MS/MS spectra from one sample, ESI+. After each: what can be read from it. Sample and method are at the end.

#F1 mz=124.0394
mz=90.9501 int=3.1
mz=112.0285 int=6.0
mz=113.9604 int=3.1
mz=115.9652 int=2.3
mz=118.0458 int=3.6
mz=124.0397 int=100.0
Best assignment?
The ion is C6H6NO2+. This scan alone may not settle the call. RT = 577 s

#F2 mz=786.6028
mz=86.0995 int=4.6
mz=125.0003 int=8.1 = C2H6O4P+
mz=146.9800 int=14.9
mz=184.0716 int=100.0 = C5H15NO4P+
mz=185.0812 int=9.9 = C9H13O4+
mz=723.4972 int=7.4
mz=782.5641 int=12.2
mz=783.5759 int=17.9
mz=784.5688 int=8.3
mz=786.6024 int=23.8 = C44H85NO8P+ precursor
What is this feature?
Best ion formula, uncertain: C44H85NO8P+. This scan alone may not settle the call. RT = 583 s

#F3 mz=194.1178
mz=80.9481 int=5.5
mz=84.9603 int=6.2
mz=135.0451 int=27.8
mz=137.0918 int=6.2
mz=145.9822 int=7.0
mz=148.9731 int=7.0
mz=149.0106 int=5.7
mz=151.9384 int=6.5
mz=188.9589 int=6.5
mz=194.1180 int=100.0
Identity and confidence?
Best ion formula, uncertain: C11H16NO2+. RT = 560 s

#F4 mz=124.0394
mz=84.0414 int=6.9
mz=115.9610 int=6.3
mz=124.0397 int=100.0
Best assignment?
The ion is C6H6NO2+. This scan alone may not settle the call. RT = 575 s

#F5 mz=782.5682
mz=86.0843 int=7.4
mz=146.9828 int=9.3 = C4H4O4P+
mz=184.0728 int=100.0 = C5H15NO4P+
mz=185.0719 int=7.9
mz=264.2665 int=10.0 = C18H34N+
mz=521.5197 int=8.3
mz=577.5165 int=11.2
mz=706.1470 int=11.9
mz=778.9343 int=11.0
mz=782.5683 int=59.0 = C44H81NO8P+ precursor
Annotation?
Ion C44H81NO8P+, likely [M+H]+ of C44H80NO8P; structure open. Likely class: Glycerophospholipids. RT = 569 s

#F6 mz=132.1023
mz=86.0975 int=88.4 = C5H12N+ (CH2O2 lost)
mz=87.0996 int=13.5
mz=109.0207 int=9.3
mz=111.0230 int=9.6
mz=117.9602 int=9.1
mz=121.9631 int=5.4
mz=126.9213 int=4.2
mz=132.1021 int=100.0 = C6H14NO2+ precursor
Identity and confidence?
Tentatively Leucine, CC(C)CC(N)C(=O)O or a related isomer (C6H13NO2, [M+H]+). Likely class: Carboxylic acids and derivatives. This scan alone may not settle the call. RT = 588 s.
Candidates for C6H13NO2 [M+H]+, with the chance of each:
Leucine, CC(C)CC(N)C(=O)O: 0.67
Isoleucine, CCC(C)C(N)C(=O)O: 0.04
none of these: 0.29

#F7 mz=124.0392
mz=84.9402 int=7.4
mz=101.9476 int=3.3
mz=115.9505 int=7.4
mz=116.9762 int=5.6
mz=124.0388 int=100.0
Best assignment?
Best ion formula, uncertain: C6H6NO2+. This scan alone may not settle the call. RT = 544 s

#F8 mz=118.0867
mz=94.9415 int=5.6
mz=100.0748 int=5.4 = C5H10NO+ (H2O lost)
mz=101.0585 int=2.3 = C5H9O2+ (NH3 lost)
mz=118.0862 int=100.0 = C5H12NO2+ precursor
Annotation?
The ion is C5H12NO2+. RT = 563 s

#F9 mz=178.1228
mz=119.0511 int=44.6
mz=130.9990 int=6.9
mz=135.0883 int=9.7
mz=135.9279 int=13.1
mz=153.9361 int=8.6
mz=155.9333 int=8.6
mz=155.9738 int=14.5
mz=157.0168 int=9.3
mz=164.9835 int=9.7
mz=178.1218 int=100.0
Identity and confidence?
The ion is C11H16NO+. This scan alone may not settle the call. RT = 560 s

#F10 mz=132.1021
mz=86.0980 int=100.0 = C5H12N+ (CH2O2 lost)
mz=89.0056 int=5.8
mz=97.0098 int=11.3
mz=111.0192 int=14.8
mz=112.9668 int=5.3
mz=116.0260 int=5.1
mz=121.9651 int=4.9
mz=132.1007 int=67.9 = C6H14NO2+ precursor
Annotation?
Tentatively Leucine, CC(C)CC(N)C(=O)O or a related isomer (C6H13NO2, [M+H]+). Likely class: Carboxylic acids and derivatives. This scan alone may not settle the call. RT = 624 s.
Candidates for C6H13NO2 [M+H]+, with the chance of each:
Leucine, CC(C)CC(N)C(=O)O: 0.53
Isoleucine, CCC(C)C(N)C(=O)O: 0.08
none of these: 0.39

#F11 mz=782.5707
mz=146.9804 int=20.9
mz=184.0725 int=100.0 = C5H15NO4P+
mz=264.2780 int=7.2
mz=520.5046 int=7.8
mz=599.5020 int=9.6 = C39H67O4+
mz=600.4990 int=6.1 = C38H66NO4+
mz=602.6904 int=6.8
mz=723.4922 int=11.7 = C41H72O8P+ (C3H9N lost)
mz=724.5097 int=6.1
mz=782.5715 int=53.9
Identity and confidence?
Tentatively the lipid PC 36:4 (C44H80NO8P, [M+H]+). RT = 576 s

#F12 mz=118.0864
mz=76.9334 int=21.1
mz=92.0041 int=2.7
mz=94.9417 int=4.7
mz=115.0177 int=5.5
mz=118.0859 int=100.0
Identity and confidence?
Best ion formula, uncertain: C5H12NO2+. RT = 530 s

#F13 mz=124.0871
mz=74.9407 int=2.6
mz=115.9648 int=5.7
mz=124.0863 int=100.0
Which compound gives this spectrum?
Best ion formula, uncertain: C6H10N3+. This scan alone may not settle the call. RT = 610 s

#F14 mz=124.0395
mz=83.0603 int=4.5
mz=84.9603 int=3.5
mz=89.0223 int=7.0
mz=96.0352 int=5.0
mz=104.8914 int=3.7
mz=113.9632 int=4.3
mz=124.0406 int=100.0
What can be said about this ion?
Best ion formula, uncertain: C6H6NO2+. This scan alone may not settle the call. RT = 541 s

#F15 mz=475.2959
mz=106.0643 int=15.4
mz=251.0472 int=80.2
mz=307.1094 int=53.0 = C16H20O4P+
mz=363.1707 int=100.0 = C20H28O4P+
mz=364.1734 int=16.2
mz=419.2378 int=33.2 = C24H36O4P+ (C4H8 lost)
mz=439.1295 int=13.0
mz=472.3298 int=14.6
mz=473.3391 int=19.4
mz=475.2941 int=66.4 = C28H44O4P+ precursor
Which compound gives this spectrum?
[M+H]+ of C28H43O4P; best candidate, uncertain: bis(2,4-ditert-butylphenyl) hydrogen phosphate, CC(C)(C)c1ccc(OP(=O)(O)Oc2ccc(C(C)(C)C)cc2C(C)(C)C)c(C(C)(C)C)c1. Likely class: Organic phosphoric acids and derivatives. This scan alone may not settle the call. RT = 599 s.
Candidates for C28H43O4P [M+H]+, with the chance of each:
bis(2,4-ditert-butylphenyl) hydrogen phosphate, CC(C)(C)c1ccc(OP(=O)(O)Oc2ccc(C(C)(C)C)cc2C(C)(C)C)c(C(C)(C)C)c1: 0.52
none of these: 0.48

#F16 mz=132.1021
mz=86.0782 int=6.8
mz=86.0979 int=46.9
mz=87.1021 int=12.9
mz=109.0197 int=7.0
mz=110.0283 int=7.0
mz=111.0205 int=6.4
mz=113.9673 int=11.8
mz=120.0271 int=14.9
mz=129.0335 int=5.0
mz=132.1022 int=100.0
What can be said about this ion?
The ion is C6H14NO2+. This scan alone may not settle the call. RT = 558 s

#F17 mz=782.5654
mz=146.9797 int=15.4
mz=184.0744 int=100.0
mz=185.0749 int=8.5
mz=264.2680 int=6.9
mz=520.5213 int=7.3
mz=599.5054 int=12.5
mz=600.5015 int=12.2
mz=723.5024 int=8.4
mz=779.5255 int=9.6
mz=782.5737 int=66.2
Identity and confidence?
Best ion formula, uncertain: C42H82NNaO8P+. Likely class: Glycerophospholipids. RT = 570 s

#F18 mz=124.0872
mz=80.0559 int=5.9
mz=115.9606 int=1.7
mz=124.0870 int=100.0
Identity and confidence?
Best ion formula, uncertain: C6H10N3+. This scan alone may not settle the call. RT = 609 s

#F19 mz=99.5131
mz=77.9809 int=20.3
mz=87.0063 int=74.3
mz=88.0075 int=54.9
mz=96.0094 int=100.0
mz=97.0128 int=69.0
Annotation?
No formula scored well. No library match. RT = 539 s

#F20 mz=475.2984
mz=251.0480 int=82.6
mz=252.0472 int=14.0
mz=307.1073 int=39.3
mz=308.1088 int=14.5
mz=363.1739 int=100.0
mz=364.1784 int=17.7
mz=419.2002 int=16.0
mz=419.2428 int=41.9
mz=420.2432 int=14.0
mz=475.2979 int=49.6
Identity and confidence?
Best ion formula, uncertain: C28H44O4P+. RT = 602 s

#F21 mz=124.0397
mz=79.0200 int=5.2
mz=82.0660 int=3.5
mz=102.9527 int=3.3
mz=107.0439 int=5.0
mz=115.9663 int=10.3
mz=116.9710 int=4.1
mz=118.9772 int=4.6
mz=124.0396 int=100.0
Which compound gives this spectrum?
Best ion formula, uncertain: C6H6NO2+. This scan alone may not settle the call. RT = 542 s

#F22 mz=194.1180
mz=107.0843 int=9.1 = C8H11+ (C3H5NO2 lost)
mz=120.0818 int=12.7 = C8H10N+ (C3H6O2 lost)
mz=131.0051 int=20.2
mz=135.0428 int=40.1 = C8H7O2+ (C3H9N lost)
mz=136.0993 int=6.3
mz=152.9471 int=6.7
mz=172.9751 int=6.3
mz=194.1184 int=100.0 = C11H16NO2+ precursor
What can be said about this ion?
Ion C11H16NO2+, likely [M+H]+ of C11H15NO2; structure open. RT = 590 s

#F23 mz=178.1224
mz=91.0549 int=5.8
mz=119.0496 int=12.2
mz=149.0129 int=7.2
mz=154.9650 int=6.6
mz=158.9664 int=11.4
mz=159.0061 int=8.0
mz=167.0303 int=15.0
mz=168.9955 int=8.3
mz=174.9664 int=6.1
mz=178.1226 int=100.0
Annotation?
The ion is C11H16NO+. This scan alone may not settle the call. RT = 529 s

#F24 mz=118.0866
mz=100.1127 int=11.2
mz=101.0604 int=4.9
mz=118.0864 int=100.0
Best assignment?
The ion is C5H12NO2+. This scan alone may not settle the call. RT = 595 s

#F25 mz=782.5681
mz=124.9989 int=9.8 = C2H6O4P+
mz=146.9842 int=20.7 = C4H4O4P+
mz=184.0727 int=100.0 = C5H15NO4P+
mz=185.0808 int=8.2 = C9H13O4+
mz=520.5117 int=8.2 = C34H66NO2+
mz=599.5016 int=17.7 = C39H67O4+
mz=723.4873 int=13.0 = C41H72O8P+ (C3H9N lost)
mz=779.5143 int=9.7
mz=780.5722 int=12.0
mz=782.5632 int=57.5 = C44H81NO8P+ precursor
Identity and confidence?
Likely the lipid PC 36:4 (C44H80NO8P, [M+H]+). RT = 574 s

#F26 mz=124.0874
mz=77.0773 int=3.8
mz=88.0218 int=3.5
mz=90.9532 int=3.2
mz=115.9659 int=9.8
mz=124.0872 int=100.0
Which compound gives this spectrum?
Best ion formula, uncertain: C6H10N3+. This scan alone may not settle the call. RT = 640 s

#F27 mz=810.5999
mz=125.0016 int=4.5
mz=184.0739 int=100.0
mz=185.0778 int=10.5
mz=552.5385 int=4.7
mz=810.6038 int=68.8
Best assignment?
Ion C46H85NO8P+, likely [M+H]+ of C46H84NO8P; structure open. Likely class: Glycerophospholipids. RT = 558 s

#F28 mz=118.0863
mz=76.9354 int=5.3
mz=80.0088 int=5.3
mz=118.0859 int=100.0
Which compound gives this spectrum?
Best ion formula, uncertain: C5H12NO2+. This scan alone may not settle the call. RT = 597 s

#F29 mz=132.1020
mz=86.0977 int=100.0 = C5H12N+ (CH2O2 lost)
mz=89.0119 int=5.8
mz=100.0163 int=20.3
mz=102.9561 int=6.3
mz=111.0203 int=5.3
mz=112.0168 int=8.6
mz=120.9681 int=4.8
mz=121.9635 int=4.6
mz=125.9619 int=6.1
mz=132.1008 int=83.3 = C6H14NO2+ precursor
What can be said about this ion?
Tentatively Leucine, CC(C)CC(N)C(=O)O or a related isomer (C6H13NO2, [M+H]+). Likely class: Carboxylic acids and derivatives. This scan alone may not settle the call. RT = 622 s.
Candidates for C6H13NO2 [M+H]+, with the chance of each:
Leucine, CC(C)CC(N)C(=O)O: 0.53
Isoleucine, CCC(C)C(N)C(=O)O: 0.08
none of these: 0.39

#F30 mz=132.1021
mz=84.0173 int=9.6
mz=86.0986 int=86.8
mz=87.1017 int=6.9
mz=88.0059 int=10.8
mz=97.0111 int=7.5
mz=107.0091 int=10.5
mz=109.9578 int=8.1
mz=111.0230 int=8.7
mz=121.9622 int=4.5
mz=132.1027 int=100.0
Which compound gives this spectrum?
The ion is C6H14NO2+. This scan alone may not settle the call. RT = 557 s

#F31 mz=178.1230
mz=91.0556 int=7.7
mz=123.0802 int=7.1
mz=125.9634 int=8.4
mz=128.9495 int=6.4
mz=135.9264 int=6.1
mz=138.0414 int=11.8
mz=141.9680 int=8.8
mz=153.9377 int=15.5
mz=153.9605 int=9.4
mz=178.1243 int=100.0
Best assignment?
The ion is C11H16NO+. This scan alone may not settle the call. RT = 595 s

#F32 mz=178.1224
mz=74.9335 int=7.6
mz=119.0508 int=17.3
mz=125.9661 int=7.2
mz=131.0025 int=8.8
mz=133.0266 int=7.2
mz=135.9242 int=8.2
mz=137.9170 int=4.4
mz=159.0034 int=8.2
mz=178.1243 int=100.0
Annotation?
The ion is C11H16NO+. This scan alone may not settle the call. RT = 563 s

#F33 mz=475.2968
mz=251.0460 int=83.1 = C12H12O4P+
mz=261.0777 int=9.6
mz=307.1079 int=51.5 = C16H20O4P+
mz=308.1117 int=23.9
mz=363.1764 int=78.1
mz=364.1724 int=34.5
mz=375.1036 int=12.3
mz=419.2368 int=100.0 = C24H36O4P+ (C4H8 lost)
mz=464.2274 int=10.6
mz=475.2969 int=42.5 = C28H44O4P+ precursor
Which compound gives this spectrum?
[M+H]+ of C28H43O4P; best candidate, uncertain: bis(2,4-ditert-butylphenyl) hydrogen phosphate, CC(C)(C)c1ccc(OP(=O)(O)Oc2ccc(C(C)(C)C)cc2C(C)(C)C)c(C(C)(C)C)c1. Likely class: Organic phosphoric acids and derivatives. This scan alone may not settle the call. RT = 600 s.
Candidates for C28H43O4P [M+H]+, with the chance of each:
bis(2,4-ditert-butylphenyl) hydrogen phosphate, CC(C)(C)c1ccc(OP(=O)(O)Oc2ccc(C(C)(C)C)cc2C(C)(C)C)c(C(C)(C)C)c1: 0.54
none of these: 0.46

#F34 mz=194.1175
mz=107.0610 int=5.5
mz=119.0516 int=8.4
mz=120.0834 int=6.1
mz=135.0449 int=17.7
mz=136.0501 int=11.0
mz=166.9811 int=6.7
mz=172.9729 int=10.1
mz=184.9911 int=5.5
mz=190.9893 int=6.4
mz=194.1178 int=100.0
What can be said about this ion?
Best ion formula, uncertain: C11H16NO2+. RT = 558 s

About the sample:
Instrument: maXis
Run type: blank
Title: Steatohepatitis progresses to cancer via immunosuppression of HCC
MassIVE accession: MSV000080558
